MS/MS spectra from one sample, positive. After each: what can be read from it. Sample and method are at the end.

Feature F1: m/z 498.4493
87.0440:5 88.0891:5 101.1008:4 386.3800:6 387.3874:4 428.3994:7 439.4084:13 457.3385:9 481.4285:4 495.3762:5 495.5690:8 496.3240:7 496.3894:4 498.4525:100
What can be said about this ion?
Fragments with one fitting formula: 87.0440 C4H7O2+. No formula scored well. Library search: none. Observed at 10.0 min.

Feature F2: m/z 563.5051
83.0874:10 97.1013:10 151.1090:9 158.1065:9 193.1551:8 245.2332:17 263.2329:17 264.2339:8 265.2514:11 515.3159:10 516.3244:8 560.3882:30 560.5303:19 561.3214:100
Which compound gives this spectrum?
Ion formula C36H67O4+; adduct and structure open. This scan alone may not settle the call. Much of the strong signal is not assigned to this ion. Observed at 10.3 min.

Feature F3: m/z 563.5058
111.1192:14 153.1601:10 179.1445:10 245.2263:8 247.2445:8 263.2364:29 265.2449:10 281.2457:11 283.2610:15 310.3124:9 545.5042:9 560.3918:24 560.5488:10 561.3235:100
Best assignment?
Ion formula C36H67O4+; adduct and structure open. This scan alone may not settle the call. Much of the strong signal is not assigned to this ion. Observed at 10.4 min.

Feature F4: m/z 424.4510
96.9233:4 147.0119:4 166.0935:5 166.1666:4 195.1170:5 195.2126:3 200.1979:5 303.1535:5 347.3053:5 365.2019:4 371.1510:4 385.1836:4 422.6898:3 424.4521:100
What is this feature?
Tentative composition C28H58NO+. This scan alone may not settle the call. Observed at 10.0 min.

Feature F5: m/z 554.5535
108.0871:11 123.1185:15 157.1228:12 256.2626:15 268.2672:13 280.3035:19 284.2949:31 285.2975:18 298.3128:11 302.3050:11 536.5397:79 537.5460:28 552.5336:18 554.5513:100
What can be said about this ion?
Tentatively the lipid Cer 35:0;O2 (C35H71NO3, [M+H]+). Observed at 10.4 min.

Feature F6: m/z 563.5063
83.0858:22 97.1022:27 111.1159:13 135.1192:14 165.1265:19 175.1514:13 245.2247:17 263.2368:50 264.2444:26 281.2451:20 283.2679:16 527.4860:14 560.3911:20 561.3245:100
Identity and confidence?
Tentative composition C36H67O4+. This scan alone may not settle the call. Observed at 10.3 min.

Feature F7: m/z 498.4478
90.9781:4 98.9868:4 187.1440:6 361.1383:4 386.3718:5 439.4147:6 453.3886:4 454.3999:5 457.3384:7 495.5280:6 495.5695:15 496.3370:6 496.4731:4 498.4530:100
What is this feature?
Neutral losses: C2H7N to 453.3886. No formula scored well. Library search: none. Observed at 10.1 min.

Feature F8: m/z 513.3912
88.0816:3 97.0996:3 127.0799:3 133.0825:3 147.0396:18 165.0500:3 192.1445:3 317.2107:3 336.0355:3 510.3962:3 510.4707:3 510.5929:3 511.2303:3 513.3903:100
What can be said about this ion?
Tentative composition C33H53O4+. This scan alone may not settle the call. Observed at 10.2 min.

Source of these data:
Organism or sample type: Homo sapiens
Instrument: maXis
Study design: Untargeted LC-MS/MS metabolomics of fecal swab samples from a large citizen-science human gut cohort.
Clinical group: unhealthy (not otherwise specified)
Material: feces
Extract: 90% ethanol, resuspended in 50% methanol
Project: AmericanGut3K dataset
Keywords: Fecal
MassIVE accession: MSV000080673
